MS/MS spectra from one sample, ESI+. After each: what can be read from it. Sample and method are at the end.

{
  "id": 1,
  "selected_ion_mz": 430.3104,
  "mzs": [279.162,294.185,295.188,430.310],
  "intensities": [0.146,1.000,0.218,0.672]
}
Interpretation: Formula candidates: C30H40NO+ (score 0.67, explains 67%). The first would be C30H39NO as [M+H]+. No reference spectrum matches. tR 1048 s.

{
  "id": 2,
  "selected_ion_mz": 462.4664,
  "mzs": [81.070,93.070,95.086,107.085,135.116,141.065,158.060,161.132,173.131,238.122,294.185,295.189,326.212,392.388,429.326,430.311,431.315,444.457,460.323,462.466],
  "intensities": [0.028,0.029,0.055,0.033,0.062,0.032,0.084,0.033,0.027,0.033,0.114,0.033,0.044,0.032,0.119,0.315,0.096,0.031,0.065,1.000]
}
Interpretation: Low-mass fragments fit 161.132 C12H17+, 141.065 C6H9N2O2+, 107.085 C8H11+, 95.086 C7H11+, 93.070 C7H9+, 81.070 C6H9+. Formula: undetermined. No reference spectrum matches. tR 1048 s.

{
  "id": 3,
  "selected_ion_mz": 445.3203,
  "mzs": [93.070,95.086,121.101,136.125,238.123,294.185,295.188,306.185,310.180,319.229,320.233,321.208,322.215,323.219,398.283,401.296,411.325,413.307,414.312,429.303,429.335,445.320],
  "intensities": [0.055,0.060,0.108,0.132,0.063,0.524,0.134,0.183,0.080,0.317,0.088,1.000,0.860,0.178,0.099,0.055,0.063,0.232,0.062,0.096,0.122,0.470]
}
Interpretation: Formula candidates: C30H41N2O+ (score 0.74, explains 71%). The first would be C30H40N2O as [M+H]+. Assuming C30H41N2O+: fragments: 401.296 C28H37N2+, 398.283 C29H36N+, 322.215 C22H28NO+, 306.185 C21H24NO+, 294.185 C20H24NO+, 95.086 C7H11+, 93.070 C7H9+. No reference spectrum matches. tR 1049 s.

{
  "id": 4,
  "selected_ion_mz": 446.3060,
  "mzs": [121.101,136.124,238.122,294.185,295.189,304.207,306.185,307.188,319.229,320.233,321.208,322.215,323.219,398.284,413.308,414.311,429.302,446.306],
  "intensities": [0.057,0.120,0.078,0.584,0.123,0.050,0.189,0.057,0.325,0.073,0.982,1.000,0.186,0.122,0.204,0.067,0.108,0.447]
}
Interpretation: Formula candidates: C30H40NO2+ (score 0.20, explains 79%). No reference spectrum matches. tR 1051 s.

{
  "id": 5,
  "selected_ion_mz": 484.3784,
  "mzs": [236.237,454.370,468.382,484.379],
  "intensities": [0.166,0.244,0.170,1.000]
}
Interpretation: Tentative composition C31H50NO3+. tR 1061 s.

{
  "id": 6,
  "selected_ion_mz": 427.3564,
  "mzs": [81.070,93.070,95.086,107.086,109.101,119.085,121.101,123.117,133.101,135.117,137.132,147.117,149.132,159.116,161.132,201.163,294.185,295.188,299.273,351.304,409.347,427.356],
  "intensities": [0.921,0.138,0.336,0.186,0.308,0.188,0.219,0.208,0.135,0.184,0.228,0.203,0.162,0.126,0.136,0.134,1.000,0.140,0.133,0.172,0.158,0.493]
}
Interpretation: Composition C29H47O2+; not identified further. (p = 0.97). tR 1062 s.
Peaks:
81.070 = C6H9+
93.070 = C7H9+
95.086 = C7H11+
107.086 = C8H11+
109.101 = C8H13+
119.085 = C9H11+
123.117 = C9H15+
133.101 = C10H13+
137.132 = C10H17+
147.117 = C11H15+
149.132 = C11H17+
159.116 = C12H15+
161.132 = C12H17+
201.163 = C15H21+
299.273 = C22H35+ loss of C7H12O2
351.304 = C26H39+ loss of C3H8O2
409.347 = C29H45O+ loss of H2O
427.356 = C29H47O2+ precursor

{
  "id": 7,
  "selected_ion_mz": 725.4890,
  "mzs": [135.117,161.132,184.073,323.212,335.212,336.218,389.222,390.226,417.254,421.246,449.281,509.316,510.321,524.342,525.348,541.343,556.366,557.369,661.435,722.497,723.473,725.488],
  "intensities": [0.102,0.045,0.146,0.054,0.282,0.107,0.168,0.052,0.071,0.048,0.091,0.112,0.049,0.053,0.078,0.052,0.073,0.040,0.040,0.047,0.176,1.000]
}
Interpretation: Low-mass fragments fit 161.132 C12H17+. Formula: undetermined. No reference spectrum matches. tR 1062 s.

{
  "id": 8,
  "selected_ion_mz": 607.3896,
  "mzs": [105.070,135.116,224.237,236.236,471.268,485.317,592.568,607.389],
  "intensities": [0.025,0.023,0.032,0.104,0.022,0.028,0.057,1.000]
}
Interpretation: Low-mass fragments fit 105.070 C8H9+. Formula: undetermined. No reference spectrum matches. tR 1065 s.

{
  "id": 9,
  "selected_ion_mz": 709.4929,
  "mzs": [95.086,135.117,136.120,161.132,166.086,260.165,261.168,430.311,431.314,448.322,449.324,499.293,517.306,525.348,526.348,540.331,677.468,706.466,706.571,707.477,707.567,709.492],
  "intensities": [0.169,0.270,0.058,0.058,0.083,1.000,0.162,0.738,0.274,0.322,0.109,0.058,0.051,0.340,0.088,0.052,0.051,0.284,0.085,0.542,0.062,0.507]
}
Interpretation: Low-mass fragments fit 166.086 C9H12NO2+, 161.132 C12H17+, 95.086 C7H11+. Formula: undetermined. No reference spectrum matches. tR 1066 s.

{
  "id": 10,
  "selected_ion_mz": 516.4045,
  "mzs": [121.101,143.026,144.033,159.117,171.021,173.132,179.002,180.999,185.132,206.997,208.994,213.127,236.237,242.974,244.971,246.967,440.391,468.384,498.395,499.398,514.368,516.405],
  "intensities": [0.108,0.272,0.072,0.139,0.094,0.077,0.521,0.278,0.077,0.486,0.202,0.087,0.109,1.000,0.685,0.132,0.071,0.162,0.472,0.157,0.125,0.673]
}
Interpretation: Neutral losses: H2O to 498.395. Low-mass fragments fit 173.132 C13H17+, 159.117 C12H15+. Formula: undetermined. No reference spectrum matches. tR 1067 s.

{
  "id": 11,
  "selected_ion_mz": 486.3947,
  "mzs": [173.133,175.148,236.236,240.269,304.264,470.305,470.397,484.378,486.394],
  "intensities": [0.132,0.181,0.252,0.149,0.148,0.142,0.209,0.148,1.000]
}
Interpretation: Tentative composition C31H52NO3+. A better scan would help confirm this. (p = 0.78). tR 1067 s.
Peaks:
173.133 = C13H17+
175.148 = C13H19+
236.236 = C16H30N+
240.269 = C16H34N+
304.264 = C20H34NO+ loss of C11H18O2
486.394 = C31H52NO3+ precursor
Chance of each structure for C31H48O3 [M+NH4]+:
C=C(CCC(OC=O)C1CCC2(C)C3=CCC4C(C)(CCC(O)C4(C)C)C3=CCC12C)C(C)C: 20%
something else: 80%

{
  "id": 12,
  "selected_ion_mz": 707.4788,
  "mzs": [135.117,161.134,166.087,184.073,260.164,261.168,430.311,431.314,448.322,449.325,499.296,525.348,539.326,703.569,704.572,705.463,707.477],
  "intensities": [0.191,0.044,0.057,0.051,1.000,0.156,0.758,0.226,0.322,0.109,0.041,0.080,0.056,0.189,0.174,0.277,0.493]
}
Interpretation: Low-mass fragments fit 166.087 C9H12NO2+. Formula: undetermined. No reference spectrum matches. tR 1068 s.

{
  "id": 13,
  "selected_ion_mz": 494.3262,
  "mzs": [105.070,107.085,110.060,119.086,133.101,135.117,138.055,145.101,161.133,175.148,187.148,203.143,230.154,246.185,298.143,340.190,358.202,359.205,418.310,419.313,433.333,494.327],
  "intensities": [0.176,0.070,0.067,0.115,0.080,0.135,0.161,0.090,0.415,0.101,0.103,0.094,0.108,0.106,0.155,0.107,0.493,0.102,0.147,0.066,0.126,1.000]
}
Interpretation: Tentative composition C31H44NO4+. (p = 0.60). tR 1068 s.
Peaks:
105.070 = C8H9+
107.085 = C8H11+
110.060 = C6H8NO+
119.086 = C9H11+
133.101 = C10H13+
138.055 = C7H8NO2+
145.101 = C11H13+
161.133 = C12H17+
175.148 = C13H19+
187.148 = C14H19+
203.143 = C14H19O+
230.154 = C15H20NO+
246.185 = C16H24NO+
298.143 = C18H20NO3+ loss of C13H24O
340.190 = C21H26NO3+ loss of C10H18O
358.202 = C21H28NO4+ loss of C10H16
418.310 = C29H40NO+ loss of C2H4O3
433.333 = C30H43NO+•
494.327 = C31H44NO4+ precursor

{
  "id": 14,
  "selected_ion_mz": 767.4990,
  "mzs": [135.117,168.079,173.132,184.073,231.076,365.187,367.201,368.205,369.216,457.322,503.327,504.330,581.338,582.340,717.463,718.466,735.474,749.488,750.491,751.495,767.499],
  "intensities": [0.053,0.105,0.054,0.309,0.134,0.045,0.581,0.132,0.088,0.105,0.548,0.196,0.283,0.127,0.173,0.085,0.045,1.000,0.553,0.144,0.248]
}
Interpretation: Neutral losses: H2O to 749.488. Low-mass fragments fit 173.132 C13H17+. Formula: undetermined. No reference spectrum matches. tR 1069 s.

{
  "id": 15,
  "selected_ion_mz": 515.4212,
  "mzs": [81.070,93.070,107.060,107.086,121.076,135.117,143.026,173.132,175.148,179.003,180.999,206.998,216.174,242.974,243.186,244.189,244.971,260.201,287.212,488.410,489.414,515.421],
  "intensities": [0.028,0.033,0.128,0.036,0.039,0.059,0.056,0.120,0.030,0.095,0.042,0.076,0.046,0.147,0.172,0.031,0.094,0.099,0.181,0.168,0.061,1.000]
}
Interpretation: Neutral losses: HCN to 488.410. Low-mass fragments fit 173.132 C13H17+, 121.076 C7H9N2+, 107.086 C8H11+, 107.060 C6H7N2+, 93.070 C7H9+, 81.070 C6H9+. Formula candidates: C32H55N2O3+ (score 0.22, explains 66%). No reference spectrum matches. tR 1073 s.

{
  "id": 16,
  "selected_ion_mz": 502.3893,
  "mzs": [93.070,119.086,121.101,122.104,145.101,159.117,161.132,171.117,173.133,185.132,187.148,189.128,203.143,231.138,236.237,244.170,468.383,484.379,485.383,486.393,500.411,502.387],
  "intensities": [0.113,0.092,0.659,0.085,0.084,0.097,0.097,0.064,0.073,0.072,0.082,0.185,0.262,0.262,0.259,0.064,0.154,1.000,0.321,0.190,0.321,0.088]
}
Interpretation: Tentative composition C31H52NO4+. (p = 0.83). tR 1074 s.
Peaks:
93.070 = C7H9+
119.086 = C9H11+
145.101 = C11H13+
159.117 = C12H15+
161.132 = C12H17+
171.117 = C13H15+
173.133 = C13H17+
185.132 = C14H17+
187.148 = C14H19+
189.128 = C13H17O+
203.143 = C14H19O+
231.138 = C15H19O2+
236.237 = C16H30N+
244.170 = C16H22NO+
484.379 = C31H50NO3+ loss of H2O
502.387 = C31H52NO4+ precursor

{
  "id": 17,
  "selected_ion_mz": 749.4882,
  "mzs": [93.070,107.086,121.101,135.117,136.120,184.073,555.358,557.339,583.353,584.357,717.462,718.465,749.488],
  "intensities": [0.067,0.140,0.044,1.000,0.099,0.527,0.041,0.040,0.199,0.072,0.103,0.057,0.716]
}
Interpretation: Neutral losses: CH4O to 717.462. Low-mass fragments fit 107.086 C8H11+, 93.070 C7H9+. Formula: undetermined. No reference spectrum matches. tR 1082 s.

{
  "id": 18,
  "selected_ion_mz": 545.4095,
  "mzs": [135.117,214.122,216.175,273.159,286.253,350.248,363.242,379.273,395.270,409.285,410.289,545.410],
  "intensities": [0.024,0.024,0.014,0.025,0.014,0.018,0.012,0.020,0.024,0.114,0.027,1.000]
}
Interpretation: Formula candidates: C36H53N2O2+ (score 0.72, explains 90%). The first would be C36H52N2O2 as [M+H]+. Assuming C36H53N2O2+: main product ions: 409.285 C26H37N2O2+, 395.270 C25H35N2O2+, 379.273 C25H35N2O+, 363.242 C24H31N2O+, 350.248 C24H32NO+, 286.253 C20H32N+, 273.159 C16H21N2O2+, 216.175 C15H22N+, 214.122 C14H16NO+. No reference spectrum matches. tR 1084 s.

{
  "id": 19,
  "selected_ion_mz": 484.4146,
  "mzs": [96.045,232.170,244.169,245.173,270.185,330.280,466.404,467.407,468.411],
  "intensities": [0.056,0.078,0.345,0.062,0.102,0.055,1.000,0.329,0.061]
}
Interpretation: Tentative composition C32H54NO2+. (p = 0.73). tR 1084 s.
Peaks:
96.045 = C5H6NO+
232.170 = C15H22NO+
244.169 = C16H22NO+
270.185 = C18H24NO+
330.280 = C22H36NO+ loss of C10H18O
466.404 = C32H52NO+ loss of H2O

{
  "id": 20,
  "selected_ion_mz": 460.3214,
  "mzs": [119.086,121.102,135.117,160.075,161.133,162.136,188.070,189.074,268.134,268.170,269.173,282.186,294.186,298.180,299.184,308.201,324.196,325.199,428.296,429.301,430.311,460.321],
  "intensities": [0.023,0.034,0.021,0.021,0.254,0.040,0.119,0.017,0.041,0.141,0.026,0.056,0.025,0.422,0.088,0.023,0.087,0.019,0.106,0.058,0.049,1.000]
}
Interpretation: Neutral losses: CH2O to 430.311, CH4O to 428.296. Low-mass fragments fit 161.133 C12H17+, 119.086 C9H11+. Formula candidates: C31H42NO2+ (score 0.37, explains 81%). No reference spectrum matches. tR 1089 s.

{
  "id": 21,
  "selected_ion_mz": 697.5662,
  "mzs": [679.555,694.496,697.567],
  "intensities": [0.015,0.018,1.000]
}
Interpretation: Likely inorganic or metal-containing ion. A better scan would help confirm this. (p = 0.78). tR 1090 s.

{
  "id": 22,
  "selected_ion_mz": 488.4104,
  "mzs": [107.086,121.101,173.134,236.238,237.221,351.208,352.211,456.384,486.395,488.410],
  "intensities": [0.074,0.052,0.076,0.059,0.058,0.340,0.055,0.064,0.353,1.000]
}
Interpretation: Neutral losses: CH4O to 456.384. Low-mass fragments fit 107.086 C8H11+. Formula: undetermined. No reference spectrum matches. tR 1092 s.

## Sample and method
Sample origin: Dysidea (sponge)
Sample metadata: material: frozen sponge tissue; method: C18 reversed phase, positive ESI, Bruker ImpactII Qq-TOF; extract: dichloromethane-methanol (1:1); setting: Solomon Islands
Data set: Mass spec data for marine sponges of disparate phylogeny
Tags: Marine sponge, Natural products
Accession: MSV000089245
